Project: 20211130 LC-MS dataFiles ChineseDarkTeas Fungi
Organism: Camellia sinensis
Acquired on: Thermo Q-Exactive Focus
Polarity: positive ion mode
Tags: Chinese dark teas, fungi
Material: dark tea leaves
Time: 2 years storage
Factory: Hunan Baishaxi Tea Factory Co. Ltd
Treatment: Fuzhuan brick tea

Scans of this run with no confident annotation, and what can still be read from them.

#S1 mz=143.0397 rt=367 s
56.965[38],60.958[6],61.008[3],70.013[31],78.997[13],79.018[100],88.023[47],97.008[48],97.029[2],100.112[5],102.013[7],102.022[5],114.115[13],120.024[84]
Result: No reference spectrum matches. No confident formula.

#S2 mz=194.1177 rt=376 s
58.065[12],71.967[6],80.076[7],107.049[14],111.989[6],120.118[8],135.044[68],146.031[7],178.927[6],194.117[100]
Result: Likely formula C11H15NO2 ([M+H]+, ion C11H16NO2+). A better scan would help confirm this.
Ranked candidates for C11H15NO2 [M+H]+: Butyl 4-aminobenzoate, CCCCOC(=O)c1ccc(N)cc1 0.25; pentyl pyridine-4-carboxylate, CCCCCOC(=O)c1ccncc1 0.07; something else 0.68

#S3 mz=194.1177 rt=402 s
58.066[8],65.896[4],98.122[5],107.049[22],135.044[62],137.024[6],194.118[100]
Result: Main product ions: 135.044 C8H7O2+, 107.049 C7H7O+, 58.066 C3H8N+. Likely formula C11H16NO2 ([M]+, ion C11H16NO2+).
Ranked candidates for C11H16NO2 [M]+: (4-carboxyphenyl)methyl-trimethylazanium, C[N+](C)(C)Cc1ccc(C(=O)O)cc1 0.51; (3-carboxyphenyl)methyl-trimethylazanium, C[N+](C)(C)Cc1cccc(C(=O)O)c1 0.06; something else 0.43

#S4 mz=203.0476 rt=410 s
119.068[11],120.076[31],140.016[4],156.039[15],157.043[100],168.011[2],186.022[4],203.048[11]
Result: Probably not a sample metabolite as such: iron adduct ion, FeC6H15N2O2+.

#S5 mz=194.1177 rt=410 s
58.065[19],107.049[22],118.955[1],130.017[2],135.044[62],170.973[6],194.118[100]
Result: Likely formula C11H16NO2 ([M]+, ion C11H16NO2+).
Ranked candidates for C11H16NO2 [M]+: (4-carboxyphenyl)methyl-trimethylazanium, C[N+](C)(C)Cc1ccc(C(=O)O)cc1 0.52; (3-carboxyphenyl)methyl-trimethylazanium, C[N+](C)(C)Cc1cccc(C(=O)O)c1 0.06; something else 0.42

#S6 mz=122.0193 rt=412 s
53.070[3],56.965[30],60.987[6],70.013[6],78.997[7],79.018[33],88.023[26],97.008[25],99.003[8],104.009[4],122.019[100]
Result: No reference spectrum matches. No confident formula. Mass differences fit H2O to 104.009.

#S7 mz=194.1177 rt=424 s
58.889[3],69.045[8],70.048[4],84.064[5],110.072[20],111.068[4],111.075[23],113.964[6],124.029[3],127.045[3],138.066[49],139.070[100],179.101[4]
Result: The ion is C11H16NO2+. A better scan would help confirm this. Some main peaks are unassigned, so the spectrum may be mixed.

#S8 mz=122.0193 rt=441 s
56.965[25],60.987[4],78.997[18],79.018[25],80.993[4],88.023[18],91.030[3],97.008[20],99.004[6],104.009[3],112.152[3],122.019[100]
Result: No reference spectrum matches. No confident formula. Mass differences fit H2O to 104.009.
